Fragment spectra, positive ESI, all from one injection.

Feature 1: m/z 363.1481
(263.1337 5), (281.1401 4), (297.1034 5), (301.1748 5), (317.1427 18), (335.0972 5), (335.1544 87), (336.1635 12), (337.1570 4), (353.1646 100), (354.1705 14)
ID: Losses from the precursor: CO to 335.1544, CH2O2 to 317.1427. Observed at 367 s.

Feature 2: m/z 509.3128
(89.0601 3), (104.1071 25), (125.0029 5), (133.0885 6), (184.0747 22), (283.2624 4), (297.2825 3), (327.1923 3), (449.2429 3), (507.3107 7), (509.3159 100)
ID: By mass alone: 104.1071 C5H14NO+, 89.0601 C4H9O2+. Possible markers: 104.1071 (choline). Observed at 433 s.

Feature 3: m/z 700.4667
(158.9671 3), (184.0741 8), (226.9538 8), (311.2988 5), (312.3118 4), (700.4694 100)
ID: Tentative composition C36H72KNO7P+. Another ion of the same compound would help confirm this. (p = 0.80). Observed at 488 s.
Peak assignments: m/z 226.9538 C6H5KO5P+; m/z 311.2988 C20H39O2+; m/z 700.4694 C36H72KNO7P+ (precursor)

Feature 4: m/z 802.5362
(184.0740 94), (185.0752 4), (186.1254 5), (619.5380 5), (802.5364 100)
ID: Likely the lipid PC 38:8 (C46H76NO8P, [M+H]+). (p = 0.78). Observed at 509 s.
Peak assignments: m/z 184.0740 C5H15NO4P+; m/z 802.5364 C46H77NO8P+ (precursor)

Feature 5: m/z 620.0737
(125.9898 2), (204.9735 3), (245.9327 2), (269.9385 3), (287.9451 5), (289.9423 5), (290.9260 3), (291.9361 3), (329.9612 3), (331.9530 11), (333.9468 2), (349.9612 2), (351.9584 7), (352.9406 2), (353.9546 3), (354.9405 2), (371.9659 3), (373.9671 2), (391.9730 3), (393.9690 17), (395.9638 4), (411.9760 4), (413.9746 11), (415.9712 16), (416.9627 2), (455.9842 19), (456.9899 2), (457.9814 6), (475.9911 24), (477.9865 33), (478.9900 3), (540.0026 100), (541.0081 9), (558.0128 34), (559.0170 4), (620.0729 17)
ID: Reads as inorganic or metal-containing ion. (p = 0.80). Observed at 555 s.

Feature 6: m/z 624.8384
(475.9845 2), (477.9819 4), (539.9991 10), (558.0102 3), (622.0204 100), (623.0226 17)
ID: Reads as inorganic or metal-containing ion. (p = 0.80). Observed at 577 s.

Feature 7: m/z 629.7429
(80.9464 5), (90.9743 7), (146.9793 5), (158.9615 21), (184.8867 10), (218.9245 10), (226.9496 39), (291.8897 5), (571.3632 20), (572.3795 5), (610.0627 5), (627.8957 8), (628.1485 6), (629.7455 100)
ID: Reads as inorganic or metal-containing ion. (p = 0.80). Observed at 584 s.

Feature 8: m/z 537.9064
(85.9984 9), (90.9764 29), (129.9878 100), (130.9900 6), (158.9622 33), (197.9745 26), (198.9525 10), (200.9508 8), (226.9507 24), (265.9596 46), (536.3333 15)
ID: Reads as inorganic or metal-containing ion. (p = 0.80). Observed at 674 s.

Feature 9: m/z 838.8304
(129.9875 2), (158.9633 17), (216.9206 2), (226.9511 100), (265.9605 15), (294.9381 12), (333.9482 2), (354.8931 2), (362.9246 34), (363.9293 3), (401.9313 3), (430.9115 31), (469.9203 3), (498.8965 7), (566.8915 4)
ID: Reads as salt cluster ion (C9H8O17F12P2Na7+). (p = 0.76). Observed at 677 s.

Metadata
Species: Mus musculus
Mass spectrometer: impact
Preparation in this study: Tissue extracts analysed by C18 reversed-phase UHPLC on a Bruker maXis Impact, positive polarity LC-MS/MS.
Treatment: Trichomonas colonization
Method: C18 RP-UHPLC positive maXis Impact
Material: vagina
Tags: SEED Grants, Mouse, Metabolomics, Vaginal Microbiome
